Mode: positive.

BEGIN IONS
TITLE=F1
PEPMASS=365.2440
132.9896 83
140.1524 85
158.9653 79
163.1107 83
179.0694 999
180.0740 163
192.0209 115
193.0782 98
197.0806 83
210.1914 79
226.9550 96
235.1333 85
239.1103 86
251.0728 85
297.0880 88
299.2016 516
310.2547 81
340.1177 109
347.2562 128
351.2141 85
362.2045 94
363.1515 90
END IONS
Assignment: Best ion formula, uncertain: C20H33N2O4+. Elutes at 7.9 min.

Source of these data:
Sample origin: Cyanobacteria
Mass spectrometer: maXis
Study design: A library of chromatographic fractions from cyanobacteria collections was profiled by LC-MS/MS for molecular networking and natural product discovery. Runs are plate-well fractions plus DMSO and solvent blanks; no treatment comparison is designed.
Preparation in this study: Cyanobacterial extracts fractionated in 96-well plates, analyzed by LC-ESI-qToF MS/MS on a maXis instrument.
Method: LC-ESI-qToF MS/MS, maXis
Dataset: Cyanobacteria
MassIVE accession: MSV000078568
